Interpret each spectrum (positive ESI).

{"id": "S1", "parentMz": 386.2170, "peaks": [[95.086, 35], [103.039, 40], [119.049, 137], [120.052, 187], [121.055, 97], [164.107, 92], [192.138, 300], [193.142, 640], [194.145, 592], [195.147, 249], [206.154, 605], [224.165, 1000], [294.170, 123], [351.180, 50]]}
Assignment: C19H32NO7+; most likely C19H31NO7 as [M+H]+. No structure assigned. A better scan would help confirm this. RT = 7.9 min.
Peak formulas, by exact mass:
351.180 C19H27O6+ loss of H2O + NH3
294.170 C16H24NO4+ loss of C3H8O3
224.165 C13H22NO2+
206.154 C13H20NO+
192.138 C12H18NO+
164.107 C10H14NO+
119.049 C8H7O+
103.039 C4H7O3+

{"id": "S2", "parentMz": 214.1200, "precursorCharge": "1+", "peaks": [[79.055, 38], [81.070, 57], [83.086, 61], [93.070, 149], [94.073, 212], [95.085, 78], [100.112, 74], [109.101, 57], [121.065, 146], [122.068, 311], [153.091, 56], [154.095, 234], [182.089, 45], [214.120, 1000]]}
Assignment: Tentative composition C12H17NNaO+. A better scan would help confirm this. RT = 7.9 min

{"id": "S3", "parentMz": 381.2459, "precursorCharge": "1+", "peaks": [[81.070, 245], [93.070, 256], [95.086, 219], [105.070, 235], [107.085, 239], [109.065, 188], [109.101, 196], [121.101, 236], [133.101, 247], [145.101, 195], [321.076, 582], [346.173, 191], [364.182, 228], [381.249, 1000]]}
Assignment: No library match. No confident formula. Small ions: 145.101 C11H13+, 133.101 C10H13+, 121.101 C9H13+, 109.101 C8H13+, 109.065 C7H9O+, 107.085 C8H11+, 105.070 C8H9+, 95.086 C7H11+, 93.070 C7H9+, 81.070 C6H9+. RT = 8.1 min

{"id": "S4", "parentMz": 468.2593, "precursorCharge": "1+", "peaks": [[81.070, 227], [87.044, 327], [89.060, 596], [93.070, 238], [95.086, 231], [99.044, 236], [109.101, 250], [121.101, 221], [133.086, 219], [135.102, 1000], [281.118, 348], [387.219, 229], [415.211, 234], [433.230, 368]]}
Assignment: Tentative composition C24H38NO8+. RT = 8.1 min.
Peak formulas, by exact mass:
415.211 C24H31O6+ loss of 2 H2O + NH3
135.102 C6H15O3+
133.086 C6H13O3+
121.101 C9H13+
109.101 C8H13+
99.044 C5H7O2+
95.086 C7H11+
93.070 C7H9+
89.060 C4H9O2+
87.044 C4H7O2+
81.070 C6H9+

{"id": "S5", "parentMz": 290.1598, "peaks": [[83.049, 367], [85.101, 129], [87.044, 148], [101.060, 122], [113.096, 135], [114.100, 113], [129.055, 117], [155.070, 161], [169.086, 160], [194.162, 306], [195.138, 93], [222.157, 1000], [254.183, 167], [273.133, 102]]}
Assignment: C13H24NO6+; most likely C13H20O6 as [M+NH4]+. No structure assigned. Much of the strong signal is not assigned to this ion. RT = 8.1 min

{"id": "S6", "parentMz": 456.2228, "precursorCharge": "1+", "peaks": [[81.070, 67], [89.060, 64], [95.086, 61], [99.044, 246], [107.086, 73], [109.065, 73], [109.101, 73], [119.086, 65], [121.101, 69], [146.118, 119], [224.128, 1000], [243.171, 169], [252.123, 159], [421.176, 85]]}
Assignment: Tentative composition C22H34NO9+. RT = 8.2 min.
Peak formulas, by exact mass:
252.123 C13H18NO4+
224.128 C12H18NO3+
121.101 C9H13+
119.086 C9H11+
109.101 C8H13+
109.065 C7H9O+
107.086 C8H11+
99.044 C5H7O2+
95.086 C7H11+
89.060 C4H9O2+
81.070 C6H9+

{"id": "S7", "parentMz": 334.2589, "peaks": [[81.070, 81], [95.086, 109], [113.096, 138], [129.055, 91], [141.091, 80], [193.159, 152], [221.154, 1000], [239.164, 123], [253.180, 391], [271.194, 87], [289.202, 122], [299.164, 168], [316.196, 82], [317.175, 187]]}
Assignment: C17H36NO5+; most likely C17H32O5 as [M+NH4]+. No structure assigned. RT = 8.2 min.
Peak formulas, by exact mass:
289.202 C15H29O5+ loss of C2H7N
253.180 C15H25O3+ loss of C2H11NO2
239.164 C14H23O3+ loss of C3H13NO2
221.154 C14H21O2+
141.091 C8H13O2+
129.055 C6H9O3+
113.096 C7H13O+
95.086 C7H11+
81.070 C6H9+

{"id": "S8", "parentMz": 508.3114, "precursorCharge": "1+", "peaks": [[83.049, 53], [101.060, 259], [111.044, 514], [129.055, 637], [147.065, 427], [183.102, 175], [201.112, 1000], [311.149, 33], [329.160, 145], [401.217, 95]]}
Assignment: Likely O=C(CCCCC(=O)OCCCCOC(=O)CCCCC(=O)OCCCCO)OCCCCO (C24H42O10, [M+NH4]+). RT = 8.2 min.
Peak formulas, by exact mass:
201.112 C10H17O4+ (piece *C(=O)CCCCC(=O)OCCCCO)
183.102 C10H15O3+
147.065 C6H11O4+
129.055 C6H9O3+
111.044 C6H7O2+
101.060 C5H9O2+
83.049 C5H7O+
Possible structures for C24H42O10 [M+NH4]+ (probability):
0.78 O=C(CCCCC(=O)OCCCCOC(=O)CCCCC(=O)OCCCCO)OCCCCO
0.22 other

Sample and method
Source given for the study: environmental samples
MS platform: Q Exactive
Study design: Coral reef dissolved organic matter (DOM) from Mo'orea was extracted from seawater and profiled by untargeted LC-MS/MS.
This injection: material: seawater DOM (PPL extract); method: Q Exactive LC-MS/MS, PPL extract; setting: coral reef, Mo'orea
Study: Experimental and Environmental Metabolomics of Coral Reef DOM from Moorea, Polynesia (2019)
